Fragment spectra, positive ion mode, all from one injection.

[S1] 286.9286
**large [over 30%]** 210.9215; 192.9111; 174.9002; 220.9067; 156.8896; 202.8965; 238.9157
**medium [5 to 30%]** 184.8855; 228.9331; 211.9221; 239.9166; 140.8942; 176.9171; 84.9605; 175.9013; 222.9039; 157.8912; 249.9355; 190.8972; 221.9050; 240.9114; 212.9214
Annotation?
Reads as inorganic or metal-containing ion. (p = 0.80). RT = 10.1 min

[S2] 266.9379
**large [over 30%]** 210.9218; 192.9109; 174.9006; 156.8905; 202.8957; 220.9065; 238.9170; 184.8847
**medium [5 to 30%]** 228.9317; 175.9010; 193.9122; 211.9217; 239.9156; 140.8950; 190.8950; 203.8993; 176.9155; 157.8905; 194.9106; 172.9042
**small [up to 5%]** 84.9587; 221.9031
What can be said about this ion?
Reads as inorganic or metal-containing ion. (p = 0.80). RT = 10.5 min

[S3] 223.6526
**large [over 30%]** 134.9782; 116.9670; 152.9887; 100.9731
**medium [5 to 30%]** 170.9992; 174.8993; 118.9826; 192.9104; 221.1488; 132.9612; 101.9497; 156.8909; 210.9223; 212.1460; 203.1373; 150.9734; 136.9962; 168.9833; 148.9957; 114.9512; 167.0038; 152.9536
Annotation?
Reads as inorganic or metal-containing ion. (p = 0.80). RT = 9.6 min

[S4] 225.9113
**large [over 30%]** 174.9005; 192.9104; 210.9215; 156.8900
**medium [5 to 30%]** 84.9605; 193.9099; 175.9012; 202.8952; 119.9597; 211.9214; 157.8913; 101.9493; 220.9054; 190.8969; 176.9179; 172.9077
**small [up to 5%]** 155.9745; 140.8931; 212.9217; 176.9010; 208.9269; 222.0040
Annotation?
Reads as inorganic or metal-containing ion. A better scan would help confirm this. (p = 0.77). RT = 10.4 min

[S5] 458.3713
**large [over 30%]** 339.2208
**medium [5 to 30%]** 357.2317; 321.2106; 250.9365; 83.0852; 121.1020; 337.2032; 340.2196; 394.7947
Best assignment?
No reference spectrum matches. No formula scored well. RT = 10.1 min

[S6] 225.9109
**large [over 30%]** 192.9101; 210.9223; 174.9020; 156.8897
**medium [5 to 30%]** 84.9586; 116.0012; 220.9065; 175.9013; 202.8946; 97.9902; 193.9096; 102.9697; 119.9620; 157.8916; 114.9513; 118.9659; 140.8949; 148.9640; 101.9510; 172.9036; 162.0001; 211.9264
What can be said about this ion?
Reads as inorganic or metal-containing ion. (p = 0.80). RT = 11.0 min

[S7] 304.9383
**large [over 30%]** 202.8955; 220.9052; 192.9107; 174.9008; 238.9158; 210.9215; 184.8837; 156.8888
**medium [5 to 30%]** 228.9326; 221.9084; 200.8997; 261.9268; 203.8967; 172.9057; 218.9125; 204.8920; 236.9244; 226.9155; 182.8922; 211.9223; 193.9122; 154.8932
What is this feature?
Reads as inorganic or metal-containing ion. (p = 0.80). RT = 10.2 min

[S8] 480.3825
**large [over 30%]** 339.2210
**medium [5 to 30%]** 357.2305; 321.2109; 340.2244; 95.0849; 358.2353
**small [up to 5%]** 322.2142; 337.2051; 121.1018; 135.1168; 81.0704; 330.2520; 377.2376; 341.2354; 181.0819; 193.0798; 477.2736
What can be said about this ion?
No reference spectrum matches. Ranked ion formulas (unconfirmed): C32H50NO2+ (54% of fragment height). RT = 11.4 min

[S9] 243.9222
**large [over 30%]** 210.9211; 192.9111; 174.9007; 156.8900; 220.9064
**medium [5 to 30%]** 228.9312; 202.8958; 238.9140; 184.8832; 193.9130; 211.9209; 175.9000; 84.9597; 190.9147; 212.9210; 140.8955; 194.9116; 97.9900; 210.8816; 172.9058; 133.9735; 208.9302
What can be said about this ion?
Reads as inorganic or metal-containing ion. (p = 0.80). RT = 11.0 min

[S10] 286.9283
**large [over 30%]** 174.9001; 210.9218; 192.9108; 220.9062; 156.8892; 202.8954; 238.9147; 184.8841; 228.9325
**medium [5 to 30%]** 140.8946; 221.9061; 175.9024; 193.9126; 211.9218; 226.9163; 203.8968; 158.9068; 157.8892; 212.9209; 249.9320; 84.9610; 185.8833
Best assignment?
Reads as inorganic or metal-containing ion. (p = 0.80). RT = 10.7 min

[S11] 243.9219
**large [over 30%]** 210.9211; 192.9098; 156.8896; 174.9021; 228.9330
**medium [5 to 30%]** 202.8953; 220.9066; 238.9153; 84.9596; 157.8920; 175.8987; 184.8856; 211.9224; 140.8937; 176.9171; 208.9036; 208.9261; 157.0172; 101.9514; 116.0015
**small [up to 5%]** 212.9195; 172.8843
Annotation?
Reads as inorganic or metal-containing ion. (p = 0.80). RT = 9.9 min

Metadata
Instrument: maXis
Method: C18 UHPLC, positive mode, maXis Impact
Run type: blank
Project: GFOP - Food - Beverage - plate28 beverage
